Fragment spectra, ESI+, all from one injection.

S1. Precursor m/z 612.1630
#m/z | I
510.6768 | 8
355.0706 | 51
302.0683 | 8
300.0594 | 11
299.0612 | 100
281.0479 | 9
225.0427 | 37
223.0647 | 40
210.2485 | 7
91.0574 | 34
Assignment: Likely siloxane background ion. RT = 641 s

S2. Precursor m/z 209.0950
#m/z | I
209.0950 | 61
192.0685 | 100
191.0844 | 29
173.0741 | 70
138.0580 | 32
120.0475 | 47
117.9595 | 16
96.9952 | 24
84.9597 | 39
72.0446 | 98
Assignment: Candidate ion formulas, none certain: C7H17N2O3S+, score 0.79. The first would be C7H16N2O3S as [M+H]+. Assuming C7H17N2O3S+: peaks explained: 192.0685 C7H14NO3S+, 191.0844 C7H15N2O2S+, 173.0741 C7H13N2OS+, 138.0580 C4H12NO2S+, 120.0475 C4H10NOS+, 96.9952 CH5O3S+, 72.0446 C3H6NO+. Mass differences fit NH3 to 192.0685, H2O to 191.0844, 2 H2O to 173.0741. RT = 534 s

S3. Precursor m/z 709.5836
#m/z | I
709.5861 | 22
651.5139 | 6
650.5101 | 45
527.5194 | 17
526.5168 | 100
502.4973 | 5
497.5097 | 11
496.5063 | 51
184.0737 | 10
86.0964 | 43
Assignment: Candidate ion formulas, none certain: C38H82N2O7P+, score 0.17. Mass differences fit C3H9N to 650.5101. Low-mass fragments fit 86.0964 C5H12N+. RT = 538 s

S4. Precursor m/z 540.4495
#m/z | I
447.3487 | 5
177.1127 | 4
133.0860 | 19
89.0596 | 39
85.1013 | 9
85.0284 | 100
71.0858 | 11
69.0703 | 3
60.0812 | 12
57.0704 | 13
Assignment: [M+NH4]+ of C28H58O8; a weak lead is CCCCCCCCCCCCCCOCCOCCOCCOCCOCCOCCOCCO or something close to it. RT = 547 s.
Peak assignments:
- 85.1013 C6H13+
- 85.0284 C4H5O2+
- 71.0858 C5H11+
- 57.0704 C4H9+
Chance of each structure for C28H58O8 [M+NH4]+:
- 0.64 CCCCCCCCCCCCCCOCCOCCOCCOCCOCCOCCOCCO
- 0.36 none of these

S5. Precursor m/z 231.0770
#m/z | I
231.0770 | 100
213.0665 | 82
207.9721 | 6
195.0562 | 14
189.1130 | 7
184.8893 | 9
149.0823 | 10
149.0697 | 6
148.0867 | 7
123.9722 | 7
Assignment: Candidate ion formulas, none certain: C10H16O4P+, score 0.67; C12H11N2O3+, score 0.21. The first would be C10H15O4P as [M+H]+. Mass differences fit H2O to 213.0665, 2 H2O to 195.0562. RT = 524 s

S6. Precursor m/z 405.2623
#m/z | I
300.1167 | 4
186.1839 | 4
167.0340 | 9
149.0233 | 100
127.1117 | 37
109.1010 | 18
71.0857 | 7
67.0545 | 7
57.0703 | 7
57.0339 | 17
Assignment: C24H37O5+; most likely C24H36O5 as [M+H]+. No structure assigned. Likely class: Benzene and substituted derivatives. RT = 567 s.
Peak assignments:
- 167.0340 C8H7O4+
- 149.0233 C8H5O3+
- 127.1117 C8H15O+
- 109.1010 C8H13+
- 71.0857 C5H11+
- 67.0545 C5H7+
- 57.0703 C4H9+
- 57.0339 C3H5O+

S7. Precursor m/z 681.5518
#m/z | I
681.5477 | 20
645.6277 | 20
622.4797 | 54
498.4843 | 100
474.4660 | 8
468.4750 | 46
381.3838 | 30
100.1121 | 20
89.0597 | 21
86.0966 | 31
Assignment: Mass differences fit C3H9N to 622.4797. Low-mass fragments fit 100.1121 C6H14N+, 89.0597 C4H9O2+, 86.0966 C5H12N+. RT = 597 s

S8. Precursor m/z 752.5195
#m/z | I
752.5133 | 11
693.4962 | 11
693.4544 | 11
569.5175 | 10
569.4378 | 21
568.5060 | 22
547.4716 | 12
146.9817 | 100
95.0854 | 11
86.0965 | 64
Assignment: C40H76NNaO8P+; most likely C40H76NO8P as [M+Na]+. No structure assigned. Likely class: Glycerophospholipids. RT = 581 s.
Peak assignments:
- 752.5133 C40H76NNaO8P+ precursor
- 146.9817 C2H5NaO4P+
- 95.0854 C7H11+
- 86.0965 C5H12N+

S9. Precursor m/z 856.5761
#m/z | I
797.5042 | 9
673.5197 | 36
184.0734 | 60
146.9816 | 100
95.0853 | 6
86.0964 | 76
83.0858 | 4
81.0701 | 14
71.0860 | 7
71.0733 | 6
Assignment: Probably PC 40:6, C48H84NO8P, as [M+Na]+. RT = 569 s.
Peak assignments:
- 673.5197 C45H69O4+
- 146.9816 C2H5NaO4P+
- 95.0853 C7H11+
- 86.0964 C5H12N+
- 83.0858 C6H11+
- 81.0701 C6H9+
- 71.0860 C5H11+

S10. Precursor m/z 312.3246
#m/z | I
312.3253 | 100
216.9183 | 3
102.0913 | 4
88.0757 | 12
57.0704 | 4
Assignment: [M+H]+ of C20H41NO; a weak lead is 4-hexadecylmorpholine, CCCCCCCCCCCCCCCCN1CCOCC1 or something close to it. RT = 608 s.
Peak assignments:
- 312.3253 C20H42NO+ precursor
- 102.0913 C5H12NO+
- 88.0757 C4H10NO+
- 57.0704 C4H9+
Chance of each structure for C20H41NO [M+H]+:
- 0.52 4-hexadecylmorpholine, CCCCCCCCCCCCCCCCN1CCOCC1
- 0.10 Icosanamide, CCCCCCCCCCCCCCCCCCCC(N)=O
- 0.38 none of these

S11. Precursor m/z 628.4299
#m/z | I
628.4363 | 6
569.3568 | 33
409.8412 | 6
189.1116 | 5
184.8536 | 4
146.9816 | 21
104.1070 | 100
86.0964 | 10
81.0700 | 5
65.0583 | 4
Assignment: Probably LPC 24:1, C32H64NO7P, as [M+Na]+. RT = 571 s.
Peak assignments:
- 628.4363 C32H64NNaO7P+ precursor
- 569.3568 C29H55NaO7P+
- 189.1116 C9H17O4+
- 146.9816 C2H5NaO4P+
- 104.1070 C5H14NO+
- 86.0964 C5H12N+
- 81.0700 C6H9+

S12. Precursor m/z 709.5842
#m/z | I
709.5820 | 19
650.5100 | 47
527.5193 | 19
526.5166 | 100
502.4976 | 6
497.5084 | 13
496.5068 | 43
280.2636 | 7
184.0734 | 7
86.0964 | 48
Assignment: Candidate ion formulas, none certain: C38H82N2O7P+, score 0.61. The first would be C38H81N2O7P as [M+H]+. Assuming C38H82N2O7P+: fragments: 650.5100 C35H73NO7P+, 526.5166 C33H68NO3+, 496.5068 C32H66NO2+, 280.2636 C18H34NO+, 184.0734 C5H15NO4P+, 86.0964 C5H12N+. Mass differences fit C3H9N to 650.5100. RT = 569 s

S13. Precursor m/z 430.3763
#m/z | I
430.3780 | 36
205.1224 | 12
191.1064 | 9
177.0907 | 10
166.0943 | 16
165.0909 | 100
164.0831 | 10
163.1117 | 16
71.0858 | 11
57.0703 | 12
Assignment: Low-mass fragments fit 163.1117 C11H15O+, 71.0858 C5H11+, 57.0703 C4H9+. RT = 673 s

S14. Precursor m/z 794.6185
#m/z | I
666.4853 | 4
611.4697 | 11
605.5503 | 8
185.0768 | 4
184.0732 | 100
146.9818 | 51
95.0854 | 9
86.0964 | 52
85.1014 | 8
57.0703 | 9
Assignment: Low-mass fragments fit 95.0854 C7H11+, 86.0964 C5H12N+, 85.1014 C6H13+, 57.0703 C4H9+. RT = 571 s

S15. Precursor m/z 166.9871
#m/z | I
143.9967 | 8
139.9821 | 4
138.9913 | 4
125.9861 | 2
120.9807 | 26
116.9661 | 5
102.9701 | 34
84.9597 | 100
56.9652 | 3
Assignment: Likely inorganic or metal-containing ion. RT = 826 s

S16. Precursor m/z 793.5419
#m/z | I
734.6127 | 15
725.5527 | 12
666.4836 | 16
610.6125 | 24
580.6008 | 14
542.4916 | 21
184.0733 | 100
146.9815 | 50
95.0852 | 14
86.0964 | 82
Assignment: Low-mass fragments fit 95.0852 C7H11+, 86.0964 C5H12N+. RT = 570 s

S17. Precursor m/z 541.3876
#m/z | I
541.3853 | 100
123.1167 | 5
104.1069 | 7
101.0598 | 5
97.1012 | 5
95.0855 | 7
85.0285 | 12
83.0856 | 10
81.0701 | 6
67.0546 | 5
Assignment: Low-mass fragments fit 123.1167 C9H15+, 104.1069 C5H14NO+, 101.0598 C5H9O2+, 97.1012 C7H13+, 95.0855 C7H11+, 85.0285 C4H5O2+, 83.0856 C6H11+, 81.0701 C6H9+, 67.0546 C5H7+. RT = 570 s

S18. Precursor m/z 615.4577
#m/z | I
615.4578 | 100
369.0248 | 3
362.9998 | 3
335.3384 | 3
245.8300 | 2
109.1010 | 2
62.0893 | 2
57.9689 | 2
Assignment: Best ion formula, uncertain: C36H64NaO6+. Another ion of the same compound would help confirm this. RT = 578 s

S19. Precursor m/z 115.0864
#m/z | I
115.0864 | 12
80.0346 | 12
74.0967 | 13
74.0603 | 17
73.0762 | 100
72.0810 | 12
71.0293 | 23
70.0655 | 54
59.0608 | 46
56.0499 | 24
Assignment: C5H11N2O+; most likely C5H10N2O as [M+H]+. No structure assigned. RT = 584 s.
Peak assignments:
- 115.0864 C5H11N2O+ precursor
- 74.0603 C3H8NO+
- 73.0762 C3H9N2+
- 72.0810 C4H10N+
- 70.0655 C4H8N+
- 59.0608 C2H7N2+
- 56.0499 C3H6N+
Chance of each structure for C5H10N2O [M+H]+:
- 0.12 N-(1-aminopropylidene)acetamide, CCC(N)=NC(C)=O
- 0.05 N-ethanimidoyl-N-methylacetamide, CC(=N)N(C)C(C)=O
- 0.83 none of these

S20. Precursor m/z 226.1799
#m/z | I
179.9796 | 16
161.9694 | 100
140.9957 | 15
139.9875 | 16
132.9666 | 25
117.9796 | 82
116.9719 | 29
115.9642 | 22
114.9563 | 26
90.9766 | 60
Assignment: The ion is C13H24NO2+. This scan alone may not settle the call. Much of the strong signal is not assigned to this ion. RT = 565 s

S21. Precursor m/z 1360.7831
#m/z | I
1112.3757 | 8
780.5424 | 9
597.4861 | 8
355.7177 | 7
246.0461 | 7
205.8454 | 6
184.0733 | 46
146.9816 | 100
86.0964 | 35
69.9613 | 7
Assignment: Low-mass fragments fit 86.0964 C5H12N+. RT = 605 s

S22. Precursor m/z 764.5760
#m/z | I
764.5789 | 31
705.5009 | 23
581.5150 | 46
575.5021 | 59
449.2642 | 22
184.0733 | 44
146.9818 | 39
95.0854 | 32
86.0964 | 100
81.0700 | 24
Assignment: Mass differences fit C3H9N to 705.5009. Low-mass fragments fit 95.0854 C7H11+, 86.0964 C5H12N+, 81.0700 C6H9+. RT = 570 s

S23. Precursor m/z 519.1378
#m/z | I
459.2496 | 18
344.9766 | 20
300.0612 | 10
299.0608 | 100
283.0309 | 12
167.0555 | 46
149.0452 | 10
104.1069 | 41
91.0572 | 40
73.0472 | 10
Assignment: Likely siloxane background ion. RT = 575 s

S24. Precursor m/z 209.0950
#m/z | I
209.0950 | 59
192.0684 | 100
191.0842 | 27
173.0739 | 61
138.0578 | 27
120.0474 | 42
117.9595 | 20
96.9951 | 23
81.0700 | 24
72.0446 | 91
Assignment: Best ion formula, uncertain: C15H13O+. The call may need more than this one scan. RT = 564 s

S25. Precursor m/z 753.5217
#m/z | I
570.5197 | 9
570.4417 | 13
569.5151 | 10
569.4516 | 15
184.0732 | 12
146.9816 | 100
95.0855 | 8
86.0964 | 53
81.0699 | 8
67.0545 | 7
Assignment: Probably PC 32:2, C40H76NO8P, as [M+Na]+. What was isolated is the M+1 isotope of that ion. RT = 577 s

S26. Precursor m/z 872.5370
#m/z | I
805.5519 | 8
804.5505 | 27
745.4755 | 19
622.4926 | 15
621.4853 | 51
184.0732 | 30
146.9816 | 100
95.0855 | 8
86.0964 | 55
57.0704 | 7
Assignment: Low-mass fragments fit 95.0855 C7H11+, 86.0964 C5H12N+, 57.0704 C4H9+. RT = 769 s

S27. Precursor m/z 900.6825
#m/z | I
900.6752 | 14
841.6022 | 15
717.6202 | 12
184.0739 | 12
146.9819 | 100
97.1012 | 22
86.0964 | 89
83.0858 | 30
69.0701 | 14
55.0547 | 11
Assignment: Probably PC O-44:5, C52H96NO7P, as [M+Na]+. Another ion of the same compound would help confirm this. RT = 568 s.
Peak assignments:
- 900.6752 C52H96NNaO7P+ precursor
- 717.6202 C49H81O3+
- 146.9819 C2H5NaO4P+
- 97.1012 C7H13+
- 86.0964 C5H12N+
- 83.0858 C6H11+
- 69.0701 C5H9+
- 55.0547 C4H7+

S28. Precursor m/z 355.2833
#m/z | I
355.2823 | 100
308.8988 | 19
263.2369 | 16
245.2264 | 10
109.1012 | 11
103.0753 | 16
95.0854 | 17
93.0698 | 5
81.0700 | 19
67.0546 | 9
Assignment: The ion is C21H39O4+. RT = 522 s.
Peak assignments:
- 355.2823 C21H39O4+ precursor
- 263.2369 C18H31O+
- 245.2264 C18H29+
- 109.1012 C8H13+
- 103.0753 C5H11O2+
- 95.0854 C7H11+
- 93.0698 C7H9+
- 81.0700 C6H9+
- 67.0546 C5H7+

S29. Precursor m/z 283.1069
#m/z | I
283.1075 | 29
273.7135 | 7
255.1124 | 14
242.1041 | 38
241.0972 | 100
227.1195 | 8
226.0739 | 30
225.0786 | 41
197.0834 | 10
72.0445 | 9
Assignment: Best ion formula, uncertain: C16H15N2O3+. The call may need more than this one scan. RT = 602 s.
Peak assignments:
- 283.1075 C16H15N2O3+ precursor
- 255.1124 C15H15N2O2+
- 242.1041 C14H14N2O2+•
- 241.0972 C14H13N2O2+
- 226.0739 C13H10N2O2+•
- 225.0786 C14H11NO2+•
- 72.0445 C3H6NO+

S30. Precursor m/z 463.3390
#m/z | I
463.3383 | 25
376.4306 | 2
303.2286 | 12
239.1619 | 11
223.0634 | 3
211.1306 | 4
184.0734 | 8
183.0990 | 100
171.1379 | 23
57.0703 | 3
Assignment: Candidate ion formulas, none certain: C26H48NaO5+, score 0.12. Low-mass fragments fit 171.1379 C10H19O2+. RT = 550 s

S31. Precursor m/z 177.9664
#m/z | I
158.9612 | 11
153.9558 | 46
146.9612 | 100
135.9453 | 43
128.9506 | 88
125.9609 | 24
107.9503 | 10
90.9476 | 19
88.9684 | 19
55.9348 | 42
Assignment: Likely inorganic or metal-containing ion. RT = 814 s

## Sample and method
Source: Homo sapiens
MS platform: Q Exactive
Method: Luna 1.6 um C18 PS
Material: serum (NIST SRM 1950)
Extract: 80% ethanol
Dose: dilution factor 1
Project: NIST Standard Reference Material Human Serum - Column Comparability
